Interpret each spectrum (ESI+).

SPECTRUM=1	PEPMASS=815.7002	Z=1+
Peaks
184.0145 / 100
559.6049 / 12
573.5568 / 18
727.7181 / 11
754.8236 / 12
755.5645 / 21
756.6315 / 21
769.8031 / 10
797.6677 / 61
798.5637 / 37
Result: Best ion formula, uncertain: C47H96N2O6P+. tR 88.3 min.

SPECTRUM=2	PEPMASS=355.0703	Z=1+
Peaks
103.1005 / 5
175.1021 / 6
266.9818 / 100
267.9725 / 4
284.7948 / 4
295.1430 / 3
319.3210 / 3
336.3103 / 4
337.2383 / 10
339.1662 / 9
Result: Likely siloxane background ion. This scan alone may not settle the call. tR 88.1 min.

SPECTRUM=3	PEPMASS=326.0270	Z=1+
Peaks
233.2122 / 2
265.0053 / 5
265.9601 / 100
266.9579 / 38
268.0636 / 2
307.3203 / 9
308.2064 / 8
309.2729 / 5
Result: Likely inorganic or metal-containing ion. tR 88.2 min.

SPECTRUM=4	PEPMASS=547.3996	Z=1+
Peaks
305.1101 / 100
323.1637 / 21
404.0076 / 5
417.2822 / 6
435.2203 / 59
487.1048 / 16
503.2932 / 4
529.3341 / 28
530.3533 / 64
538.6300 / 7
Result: The ion is C33H55O6+. This scan alone may not settle the call. Some main peaks are unassigned, so the spectrum may be mixed. tR 88.3 min.

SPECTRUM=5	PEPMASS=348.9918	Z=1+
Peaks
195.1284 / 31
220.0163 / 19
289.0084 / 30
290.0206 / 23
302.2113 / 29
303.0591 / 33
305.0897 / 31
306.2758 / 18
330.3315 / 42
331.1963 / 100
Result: Likely inorganic or metal-containing ion. This scan alone may not settle the call. tR 87.9 min.

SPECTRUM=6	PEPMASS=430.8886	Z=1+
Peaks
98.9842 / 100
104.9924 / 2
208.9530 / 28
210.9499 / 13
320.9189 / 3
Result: Likely inorganic or metal-containing ion. tR 88.2 min.

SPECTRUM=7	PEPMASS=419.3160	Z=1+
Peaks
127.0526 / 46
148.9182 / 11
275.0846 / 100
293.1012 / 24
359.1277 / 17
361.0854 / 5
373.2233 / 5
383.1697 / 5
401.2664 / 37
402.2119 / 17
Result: Best ion formula, uncertain: C26H43O4+. This scan alone may not settle the call. Some main peaks are unassigned, so the spectrum may be mixed. tR 88.3 min.

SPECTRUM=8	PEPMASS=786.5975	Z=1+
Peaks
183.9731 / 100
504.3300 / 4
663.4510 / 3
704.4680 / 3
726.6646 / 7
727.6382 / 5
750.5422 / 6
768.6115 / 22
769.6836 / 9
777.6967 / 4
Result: Best ion formula, uncertain: C44H85NO8P+. This scan alone may not settle the call. Some main peaks are unassigned, so the spectrum may be mixed. tR 88.0 min.

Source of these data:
Species: Homo sapiens
Instrument: LTQ Orbitrap Velos
Study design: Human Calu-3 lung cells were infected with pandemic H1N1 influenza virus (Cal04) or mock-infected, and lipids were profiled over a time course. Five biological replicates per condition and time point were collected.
Material: cultured lung cells, lipid extract
Method: lipidomics LC-MS/MS, positive mode, C18 column, LTQ Orbitrap Velos
Strain: Calu-3
Extract: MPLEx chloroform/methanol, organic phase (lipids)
Treatment: mock infection
Time: 36 h
Dataset: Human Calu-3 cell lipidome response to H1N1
